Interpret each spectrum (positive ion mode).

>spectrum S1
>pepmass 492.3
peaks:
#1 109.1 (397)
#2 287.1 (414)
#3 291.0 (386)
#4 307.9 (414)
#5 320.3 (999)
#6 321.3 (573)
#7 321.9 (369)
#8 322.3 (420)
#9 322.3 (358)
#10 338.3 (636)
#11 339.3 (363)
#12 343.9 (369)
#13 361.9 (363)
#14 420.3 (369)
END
Ion formula probably C25H51NO6P+. A better scan would help confirm this. Elutes at 424 s.

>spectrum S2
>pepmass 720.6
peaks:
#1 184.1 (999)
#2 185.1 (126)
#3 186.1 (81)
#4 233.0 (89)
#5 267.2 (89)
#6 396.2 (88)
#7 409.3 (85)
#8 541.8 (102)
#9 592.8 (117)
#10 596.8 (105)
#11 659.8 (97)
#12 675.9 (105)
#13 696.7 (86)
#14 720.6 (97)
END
Probably PC O-32:0, C40H82NO7P, as [M+H]+. Elutes at 425 s.

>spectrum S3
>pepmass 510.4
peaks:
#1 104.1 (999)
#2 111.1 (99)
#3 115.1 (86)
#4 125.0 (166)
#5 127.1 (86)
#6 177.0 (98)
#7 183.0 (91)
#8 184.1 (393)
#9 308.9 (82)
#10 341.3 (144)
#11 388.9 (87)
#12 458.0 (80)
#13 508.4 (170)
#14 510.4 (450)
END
Composition C26H57NO6P+; not identified further. Elutes at 426 s.

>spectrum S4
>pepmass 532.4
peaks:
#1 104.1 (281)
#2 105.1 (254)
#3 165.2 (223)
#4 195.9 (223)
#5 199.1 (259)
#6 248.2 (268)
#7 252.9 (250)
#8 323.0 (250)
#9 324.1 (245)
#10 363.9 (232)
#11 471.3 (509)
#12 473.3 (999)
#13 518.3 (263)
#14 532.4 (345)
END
Ion formula probably C26H56NNaO6P+. A better scan would help confirm this. Elutes at 427 s.

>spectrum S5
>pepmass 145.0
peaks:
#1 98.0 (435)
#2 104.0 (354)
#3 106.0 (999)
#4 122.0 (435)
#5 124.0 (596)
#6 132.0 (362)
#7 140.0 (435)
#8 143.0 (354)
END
Likely inorganic or metal-containing ion. Elutes at 436 s.

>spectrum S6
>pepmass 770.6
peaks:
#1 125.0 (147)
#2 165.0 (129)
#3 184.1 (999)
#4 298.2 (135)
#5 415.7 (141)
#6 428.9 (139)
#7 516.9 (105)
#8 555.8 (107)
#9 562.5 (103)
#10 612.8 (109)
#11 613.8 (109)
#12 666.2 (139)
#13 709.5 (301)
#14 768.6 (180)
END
Composition C44H85NO7P+; not identified further. A better scan would help confirm this. Elutes at 438 s.

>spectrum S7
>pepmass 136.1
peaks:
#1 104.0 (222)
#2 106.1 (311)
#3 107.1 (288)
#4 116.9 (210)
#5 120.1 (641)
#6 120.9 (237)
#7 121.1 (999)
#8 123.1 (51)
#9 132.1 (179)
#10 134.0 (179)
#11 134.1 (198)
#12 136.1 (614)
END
Composition C9H14N+; not identified further. Elutes at 450 s.

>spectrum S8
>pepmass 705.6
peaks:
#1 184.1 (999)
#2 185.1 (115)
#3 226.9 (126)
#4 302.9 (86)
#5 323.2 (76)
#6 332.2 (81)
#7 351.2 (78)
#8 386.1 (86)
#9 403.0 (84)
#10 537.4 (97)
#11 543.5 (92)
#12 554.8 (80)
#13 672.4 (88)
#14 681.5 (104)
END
Probably SM 34:0;O2, C39H81N2O6P, as [M+H]+. Elutes at 452 s.

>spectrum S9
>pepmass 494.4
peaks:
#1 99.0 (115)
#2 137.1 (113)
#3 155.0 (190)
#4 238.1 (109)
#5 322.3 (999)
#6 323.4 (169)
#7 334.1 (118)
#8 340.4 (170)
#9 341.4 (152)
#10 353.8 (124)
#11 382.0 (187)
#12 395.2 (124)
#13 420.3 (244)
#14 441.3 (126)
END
Composition C25H53NO6P+; not identified further. A better scan would help confirm this. Elutes at 456 s.

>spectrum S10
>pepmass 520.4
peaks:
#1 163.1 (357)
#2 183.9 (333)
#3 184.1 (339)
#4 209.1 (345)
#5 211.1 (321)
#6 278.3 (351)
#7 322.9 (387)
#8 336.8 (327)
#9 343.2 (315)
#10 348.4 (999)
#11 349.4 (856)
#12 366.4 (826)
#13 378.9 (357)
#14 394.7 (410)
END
Composition C27H55NO6P+; not identified further. A better scan would help confirm this. Elutes at 463 s.

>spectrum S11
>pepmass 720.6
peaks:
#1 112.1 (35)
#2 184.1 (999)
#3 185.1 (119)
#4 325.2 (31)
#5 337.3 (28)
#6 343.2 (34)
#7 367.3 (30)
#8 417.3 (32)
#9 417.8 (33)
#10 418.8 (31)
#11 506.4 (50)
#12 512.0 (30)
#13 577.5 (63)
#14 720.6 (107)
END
Likely formula C40H82NO7P ([M+H]+, ion C40H83NO7P+). Class: Glycerophospholipids. Elutes at 465 s.

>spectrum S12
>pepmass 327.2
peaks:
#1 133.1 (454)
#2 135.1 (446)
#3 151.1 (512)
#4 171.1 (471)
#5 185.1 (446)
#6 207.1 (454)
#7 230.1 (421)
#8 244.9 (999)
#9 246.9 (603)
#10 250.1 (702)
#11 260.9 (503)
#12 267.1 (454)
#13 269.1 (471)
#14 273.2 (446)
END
Ion formula probably C20H32NaO2+. This ion alone may not settle the call. Elutes at 465 s.

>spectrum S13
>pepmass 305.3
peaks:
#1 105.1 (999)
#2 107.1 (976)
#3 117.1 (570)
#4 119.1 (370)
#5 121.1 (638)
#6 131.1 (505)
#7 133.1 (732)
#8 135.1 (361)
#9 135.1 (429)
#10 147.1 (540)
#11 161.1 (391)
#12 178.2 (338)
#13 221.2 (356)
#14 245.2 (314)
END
Ion formula probably C20H33O2+. A better scan would help confirm this. Elutes at 465 s.

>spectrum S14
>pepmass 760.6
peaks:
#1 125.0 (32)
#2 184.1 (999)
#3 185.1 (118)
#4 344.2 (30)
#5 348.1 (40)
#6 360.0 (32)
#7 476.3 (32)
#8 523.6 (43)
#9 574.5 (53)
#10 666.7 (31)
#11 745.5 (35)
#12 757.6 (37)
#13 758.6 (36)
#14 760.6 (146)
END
Probably PC 34:1, C42H82NO8P, as [M+H]+. Elutes at 468 s.

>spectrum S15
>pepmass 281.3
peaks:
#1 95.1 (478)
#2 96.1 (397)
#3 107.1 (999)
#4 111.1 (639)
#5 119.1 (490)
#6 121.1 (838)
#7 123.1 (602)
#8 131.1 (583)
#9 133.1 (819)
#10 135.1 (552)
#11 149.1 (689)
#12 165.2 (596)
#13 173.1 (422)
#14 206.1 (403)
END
Ion formula probably C18H33O2+. Elutes at 470 s.

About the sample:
Sample origin: Homo sapiens
MS platform: maXis
Method: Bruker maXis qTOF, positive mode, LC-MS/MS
Material: sputum
Clinical group: cystic fibrosis
Extract: ethyl acetate then methanol
Project: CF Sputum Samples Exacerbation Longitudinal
